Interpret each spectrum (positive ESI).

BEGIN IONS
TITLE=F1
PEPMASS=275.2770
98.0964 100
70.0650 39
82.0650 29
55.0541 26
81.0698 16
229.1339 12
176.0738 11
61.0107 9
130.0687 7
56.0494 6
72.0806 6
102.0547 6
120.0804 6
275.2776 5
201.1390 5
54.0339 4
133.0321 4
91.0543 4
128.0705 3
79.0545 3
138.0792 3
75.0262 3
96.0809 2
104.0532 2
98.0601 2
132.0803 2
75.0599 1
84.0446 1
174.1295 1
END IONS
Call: Composition C16H36NO2+; not identified further. The selected precursor is its M+1 isotope peak. The spectrum may be mixed. tR 96 s. CE 50.

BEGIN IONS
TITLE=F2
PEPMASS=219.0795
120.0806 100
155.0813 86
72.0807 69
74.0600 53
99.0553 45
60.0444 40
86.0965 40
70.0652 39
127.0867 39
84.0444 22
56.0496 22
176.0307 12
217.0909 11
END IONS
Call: Tentative composition C8H15N2O3S+. The spectrum may be mixed. tR 87 s. CE 50.
Peak formulas, by exact mass: 155.0813 C7H11N2O2+ loss of CH4OS; 127.0867 C6H11N2O+ loss of C2H4O2S; 120.0806 C8H10N+ loss of H5NO3S; 99.0553 C4H7N2O+; 86.0965 C5H12N+; 84.0444 C4H6NO+; 74.0600 C3H8NO+; 72.0807 C4H10N+; 70.0652 C4H8N+; 60.0444 C2H6NO+; 56.0496 C3H6N+

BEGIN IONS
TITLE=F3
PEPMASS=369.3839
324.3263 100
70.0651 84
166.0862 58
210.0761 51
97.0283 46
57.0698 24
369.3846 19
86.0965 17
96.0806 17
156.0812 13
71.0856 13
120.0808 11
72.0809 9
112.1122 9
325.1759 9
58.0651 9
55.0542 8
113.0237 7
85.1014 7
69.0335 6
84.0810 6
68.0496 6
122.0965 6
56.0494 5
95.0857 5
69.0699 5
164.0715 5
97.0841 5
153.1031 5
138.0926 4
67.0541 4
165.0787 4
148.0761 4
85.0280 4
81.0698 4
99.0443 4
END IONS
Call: Likely formula C23H48N2O ([M+H]+, ion C23H49N2O+). This scan alone may not settle the call. The spectrum may be mixed. tR 51 s. CE 50.
Structure candidates for C23H48N2O [M+H]+, most likely first: Stearamidopropyl dimethylamine, CCCCCCCCCCCCCCCCCC(=O)NCCCN(C)C (28%); N-[3-(dimethylamino)propyl]-16-methylheptadecanamide, CC(C)CCCCCCCCCCCCCCC(=O)NCCCN(C)C (14%); something else (58%)
Peak formulas, by exact mass: 369.3846 precursor; 324.3263 C21H42NO+ loss of C2H7N; 122.0965 C8H12N+; 112.1122 C7H14N+; 96.0806 C6H10N+; 95.0857 C7H11+; 86.0965 C5H12N+; 85.1014 C6H13+; 84.0810 C5H10N+; 72.0809 C4H10N+; 71.0856 C5H11+; 70.0651 C4H8N+; 69.0699 C5H9+; 69.0335 C4H5O+; 68.0496 C4H6N+; 67.0541 C5H7+; 58.0651 C3H8N+; 57.0698 C4H9+; 56.0494 C3H6N+; 55.0542 C4H7+

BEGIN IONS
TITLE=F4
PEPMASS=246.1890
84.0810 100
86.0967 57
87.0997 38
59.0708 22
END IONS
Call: Likely formula C12H24N2O3 ([M+H]+, ion C12H25N2O3+). Class: Carboxylic acids and derivatives. The selected precursor is its M+1 isotope peak. tR 40 s. CE 50.

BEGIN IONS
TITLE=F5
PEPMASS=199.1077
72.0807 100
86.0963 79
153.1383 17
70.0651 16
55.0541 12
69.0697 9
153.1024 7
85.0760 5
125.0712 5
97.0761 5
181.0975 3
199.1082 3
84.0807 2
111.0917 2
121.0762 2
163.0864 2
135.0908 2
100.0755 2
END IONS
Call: Likely formula C9H14N2O3 ([M+H]+, ion C9H15N2O3+). The spectrum may be mixed. tR 137 s. CE 50.
Peak formulas, by exact mass: 199.1082 precursor; 153.1024 C8H13N2O+ loss of CH2O2; 125.0712 C6H9N2O+ loss of C3H6O2; 97.0761 C5H9N2+; 86.0963 C5H12N+; 85.0760 C4H9N2+; 72.0807 C4H10N+; 70.0651 C4H8N+; 69.0697 C5H9+; 55.0541 C4H7+

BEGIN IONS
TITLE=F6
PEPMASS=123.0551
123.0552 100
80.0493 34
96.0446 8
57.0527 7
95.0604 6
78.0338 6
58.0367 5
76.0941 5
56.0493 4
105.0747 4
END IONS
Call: Likely Nicotinamide, NC(=O)c1cccnc1 (C6H6N2O, [M+H]+). Class: Pyridines and derivatives. The spectrum may be mixed. tR 90 s. CE 50.
Structure candidates for C6H6N2O [M+H]+, most likely first: Nicotinamide, NC(=O)c1cccnc1 (86%); Isonicotinamide, NC(=O)c1ccncc1 (3%); something else (11%)
Peak formulas, by exact mass: 123.0552 precursor; 96.0446 C5H6NO+ loss of HCN; 95.0604 C5H7N2+ loss of CO; 80.0493 C5H6N+ loss of HNCO; 78.0338 C5H4N+ loss of CH3NO; 56.0493 C3H6N+ loss of C3HNO

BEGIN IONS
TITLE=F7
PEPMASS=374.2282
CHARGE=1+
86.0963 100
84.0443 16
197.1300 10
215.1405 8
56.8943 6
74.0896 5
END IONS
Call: Likely formula C17H31N3O6 ([M+H]+, ion C17H32N3O6+). tR 167 s. CE 50.
Structure candidates for C17H31N3O6 [M+H]+, most likely first: Ile-Ile-Glu, CCC(C)C(N)C(=O)NC(C(=O)NC(CCC(=O)O)C(=O)O)C(C)CC (5%); Ile-Leu-Glu, CCC(C)C(N)C(=O)NC(CC(C)C)C(=O)NC(CCC(=O)O)C(=O)O (5%); Leu-Leu-Glu, CC(C)CC(N)C(=O)NC(CC(C)C)C(=O)NC(CCC(=O)O)C(=O)O (4%); something else (86%)
Peak formulas, by exact mass: 86.0963 C5H12N+; 84.0443 C4H6NO+

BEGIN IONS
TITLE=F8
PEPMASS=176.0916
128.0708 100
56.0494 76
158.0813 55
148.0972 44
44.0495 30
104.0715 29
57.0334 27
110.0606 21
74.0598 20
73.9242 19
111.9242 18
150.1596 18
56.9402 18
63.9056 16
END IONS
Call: Likely formula C7H13NO4 ([M+H]+, ion C7H14NO4+). tR 110 s. CE 50.
Peak formulas, by exact mass: 158.0813 C7H12NO3+ loss of H2O; 148.0972 C6H14NO3+ loss of CO; 128.0708 C6H10NO2+ loss of CH4O2; 110.0606 C6H8NO+ loss of CH6O3; 104.0715 C4H10NO2+ loss of C3H4O2; 74.0598 C3H8NO+; 57.0334 C3H5O+; 56.0494 C3H6N+; 44.0495 C2H6N+

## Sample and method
Organism or sample type: Escherichia coli
Acquired on: Thermo Orbitrap Exploris 240
Treatment: untreated growth control
Material: culture supernatant
Strain: clinical isolate
Time: 0 h
Dataset: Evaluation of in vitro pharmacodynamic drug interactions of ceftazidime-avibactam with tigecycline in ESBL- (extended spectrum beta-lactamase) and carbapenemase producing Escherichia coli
